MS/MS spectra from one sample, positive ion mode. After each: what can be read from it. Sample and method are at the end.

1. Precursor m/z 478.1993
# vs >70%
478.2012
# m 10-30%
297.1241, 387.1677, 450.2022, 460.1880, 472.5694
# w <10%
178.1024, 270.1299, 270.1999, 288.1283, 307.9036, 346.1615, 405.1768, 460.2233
Mass differences fit H2O to 460.1880, CO to 450.2022. Tentative formulas, best first: C26H28N3O6+ 0.10. Elutes at 3.7 min.

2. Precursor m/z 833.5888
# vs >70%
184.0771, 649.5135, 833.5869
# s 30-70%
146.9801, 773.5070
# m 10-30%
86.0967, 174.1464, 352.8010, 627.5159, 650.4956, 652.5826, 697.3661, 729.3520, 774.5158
Mass differences fit C3H9N to 774.5158. Tentative composition C47H82N2O8P+. This scan alone may not settle the call. Elutes at 6.6 min.

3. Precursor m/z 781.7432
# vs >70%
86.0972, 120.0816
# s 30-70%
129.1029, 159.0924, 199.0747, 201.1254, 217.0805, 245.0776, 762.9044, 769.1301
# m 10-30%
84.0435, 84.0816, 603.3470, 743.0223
Small ions: 86.0972 C5H12N+, 84.0816 C5H10N+. Elutes at 3.6 min.

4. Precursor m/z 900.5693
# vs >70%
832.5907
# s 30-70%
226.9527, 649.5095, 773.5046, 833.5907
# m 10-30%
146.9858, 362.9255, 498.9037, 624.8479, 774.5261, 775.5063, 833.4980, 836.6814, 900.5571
Tentative composition C49H84NNaO10P+. This ion alone may not settle the call. Elutes at 7.5 min.

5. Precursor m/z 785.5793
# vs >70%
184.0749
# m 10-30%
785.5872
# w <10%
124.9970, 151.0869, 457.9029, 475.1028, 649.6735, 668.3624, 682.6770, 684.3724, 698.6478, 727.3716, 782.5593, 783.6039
Tentative composition C43H82N2O8P+. (p = 0.61). Elutes at 4.3 min.

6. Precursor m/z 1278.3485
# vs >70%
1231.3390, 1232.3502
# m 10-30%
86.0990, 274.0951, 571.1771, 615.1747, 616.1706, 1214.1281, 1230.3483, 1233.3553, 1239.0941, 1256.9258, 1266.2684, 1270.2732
Mass differences fit CH2O2 to 1232.3502, CH4S to 1230.3483. Elutes at 3.9 min.

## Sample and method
Species: Homo sapiens
Instrument: maXis
Preparation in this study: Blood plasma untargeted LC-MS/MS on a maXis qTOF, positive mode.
This injection: treatment: probe drugs (omeprazole, dextromethorphan, caffeine, midazolam); method: LC-MS/MS positive mode maXis; material: blood plasma; clinical group: before antibiotics; time: 480 min after dosing
Title: INN - Drug Metabolism Blood
MassIVE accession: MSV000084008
